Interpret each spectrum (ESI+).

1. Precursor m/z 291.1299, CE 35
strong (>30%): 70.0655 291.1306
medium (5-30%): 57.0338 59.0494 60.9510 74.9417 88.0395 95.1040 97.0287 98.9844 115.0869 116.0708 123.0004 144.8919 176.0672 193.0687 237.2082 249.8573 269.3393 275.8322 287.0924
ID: [M+H]+ of C10H18N4O6; a weak lead is Argininosuccinic acid, N=C(NCCCC(N)C(=O)O)NC(CC(=O)O)C(=O)O or something close to it. Elutes at 6.5 min.
Candidates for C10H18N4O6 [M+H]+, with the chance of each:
  Argininosuccinic acid, N=C(NCCCC(N)C(=O)O)NC(CC(=O)O)C(=O)O 43%
  other 57%

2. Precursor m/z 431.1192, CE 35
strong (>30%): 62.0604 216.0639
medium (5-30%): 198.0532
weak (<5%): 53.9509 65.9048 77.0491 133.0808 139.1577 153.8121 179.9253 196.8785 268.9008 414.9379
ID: Peaks explained: 216.0639 C5H15NO6P+, 198.0532 C5H13NO5P+, 62.0604 C2H8NO+. Tentative composition C10H29N2O12P2+. Elutes at 6.4 min.

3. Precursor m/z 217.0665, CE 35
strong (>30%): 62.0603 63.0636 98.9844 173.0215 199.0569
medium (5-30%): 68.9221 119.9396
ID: Likely glycerol-3-phosphoethanolamine, NCCOP(=O)(O)OCC(O)CO (C5H14NO6P, [M+H]+). The selected precursor is its M+1 isotope peak. Elutes at 6.4 min.

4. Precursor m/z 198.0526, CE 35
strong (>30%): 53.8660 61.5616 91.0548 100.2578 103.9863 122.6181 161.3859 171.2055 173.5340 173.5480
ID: The ion is C5H13NO5P+. This ion alone may not settle the call. Some main peaks are unassigned, so the spectrum may be mixed. Elutes at 6.4 min.

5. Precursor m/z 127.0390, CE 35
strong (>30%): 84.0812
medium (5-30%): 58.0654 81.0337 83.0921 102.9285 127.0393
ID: Mass differences fit CH2O2 to 81.0337. Elutes at 6.4 min.

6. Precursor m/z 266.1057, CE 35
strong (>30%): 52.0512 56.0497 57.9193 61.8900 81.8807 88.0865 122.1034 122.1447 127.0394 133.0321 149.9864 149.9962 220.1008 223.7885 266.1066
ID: The ion is C10H20NO5S+. A better scan would help confirm this. Elutes at 6.5 min.

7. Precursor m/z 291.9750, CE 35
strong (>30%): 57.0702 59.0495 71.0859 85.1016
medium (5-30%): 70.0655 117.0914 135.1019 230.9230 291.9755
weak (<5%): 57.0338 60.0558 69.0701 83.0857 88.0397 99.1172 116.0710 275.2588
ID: Not annotated. The spectrum may be mixed. Elutes at 6.4 min.

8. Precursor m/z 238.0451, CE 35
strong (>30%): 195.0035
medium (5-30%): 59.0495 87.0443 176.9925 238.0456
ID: Tentatively glycerol-3-phosphoethanolamine, NCCOP(=O)(O)OCC(O)CO (C5H14NO6P, [M+Na]+). Elutes at 6.4 min.
Candidates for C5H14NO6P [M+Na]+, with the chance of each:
  glycerol-3-phosphoethanolamine, NCCOP(=O)(O)OCC(O)CO 62%
  other 38%

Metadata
Sample origin: Vibrio cholerae
Acquired on: Thermo Fusion Orbitrap
Method: hilic pos
Strain: N16961 background
Material: bacterial cells
Project: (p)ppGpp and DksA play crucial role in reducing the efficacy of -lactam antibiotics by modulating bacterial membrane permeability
